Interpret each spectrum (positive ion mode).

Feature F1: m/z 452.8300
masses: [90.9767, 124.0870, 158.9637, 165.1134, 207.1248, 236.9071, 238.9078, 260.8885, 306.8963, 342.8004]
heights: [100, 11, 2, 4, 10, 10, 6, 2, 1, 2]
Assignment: Reads as inorganic or metal-containing ion. RT = 7.8 min

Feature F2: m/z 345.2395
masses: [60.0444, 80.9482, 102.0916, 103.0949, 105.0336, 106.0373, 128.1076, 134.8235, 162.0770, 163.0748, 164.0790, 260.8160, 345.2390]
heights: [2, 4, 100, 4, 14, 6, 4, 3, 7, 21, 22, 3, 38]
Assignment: Tentative formulas, best first: C17H33N2O5+ (score 0.21, explains 81%). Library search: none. RT = 0.5 min

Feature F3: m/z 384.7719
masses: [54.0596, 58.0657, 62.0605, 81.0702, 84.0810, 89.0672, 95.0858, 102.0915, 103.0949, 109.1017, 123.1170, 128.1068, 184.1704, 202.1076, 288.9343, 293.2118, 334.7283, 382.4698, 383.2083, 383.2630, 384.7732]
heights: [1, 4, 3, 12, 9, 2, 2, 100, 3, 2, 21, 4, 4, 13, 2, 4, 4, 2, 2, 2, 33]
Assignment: Small ions: 123.1170 C9H15+, 84.0810 C5H10N+, 81.0702 C6H9+. No formula scored well. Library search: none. RT = 3.7 min

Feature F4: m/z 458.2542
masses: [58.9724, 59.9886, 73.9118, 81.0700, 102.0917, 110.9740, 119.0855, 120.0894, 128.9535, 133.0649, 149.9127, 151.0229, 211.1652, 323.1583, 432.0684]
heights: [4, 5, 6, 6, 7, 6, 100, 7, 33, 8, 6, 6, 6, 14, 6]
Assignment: Small ions: 119.0855 C9H11+, 102.0917 C5H12NO+, 81.0700 C6H9+. No formula scored well. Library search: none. RT = 3.9 min

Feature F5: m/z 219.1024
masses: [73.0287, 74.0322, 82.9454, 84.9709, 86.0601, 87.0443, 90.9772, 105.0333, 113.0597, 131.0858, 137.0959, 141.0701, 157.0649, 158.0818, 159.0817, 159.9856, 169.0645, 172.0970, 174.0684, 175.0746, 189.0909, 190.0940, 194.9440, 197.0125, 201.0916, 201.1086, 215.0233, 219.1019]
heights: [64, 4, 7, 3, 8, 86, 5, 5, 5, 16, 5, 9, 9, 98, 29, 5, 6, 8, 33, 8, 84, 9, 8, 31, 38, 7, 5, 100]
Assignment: Ion formula probably C13H15O3+. RT = 2.1 min.
Assigned peaks: m/z 73.0287 C3H5O2+; m/z 87.0443 C4H7O2+; m/z 105.0333 C7H5O+; m/z 113.0597 C6H9O2+; m/z 131.0858 C10H11+ (C3H4O3 lost); m/z 137.0959 C9H13O+ (C4H2O2 lost); m/z 141.0701 C11H9+ (C2H6O3 lost); m/z 157.0649 C11H9O+ (C2H6O2 lost); m/z 169.0645 C12H9O+ (CH6O2 lost); m/z 174.0684 C11H10O2+•; m/z 189.0909 C12H13O2+ (CH2O lost); m/z 201.0916 C13H13O2+ (H2O lost); m/z 219.1019 precursor

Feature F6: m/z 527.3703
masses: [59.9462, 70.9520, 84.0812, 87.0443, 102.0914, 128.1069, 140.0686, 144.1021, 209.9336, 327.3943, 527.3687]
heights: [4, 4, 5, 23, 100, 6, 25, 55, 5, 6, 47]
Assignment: Likely formula C28H50N2O7 ([M+H]+, ion C28H51N2O7+). RT = 1.7 min.
Assigned peaks: m/z 84.0812 C5H10N+; m/z 87.0443 C4H7O2+; m/z 102.0914 C5H12NO+; m/z 128.1069 C7H14NO+; m/z 144.1021 C7H14NO2+; m/z 527.3687 precursor
Chance of each structure for C28H50N2O7 [M+H]+: CC(=O)OCCN1C(C)(C)CC(OC(=O)CCC(=O)OC2CC(C)(C)N(CCO)C(C)(C)C2)CC1(C)C (in silico) 0.13; other 0.87

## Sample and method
Acquired on: Q Exactive
Run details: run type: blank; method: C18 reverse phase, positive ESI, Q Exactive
Keywords: SEED, untargeted metabolomics, fecal
MassIVE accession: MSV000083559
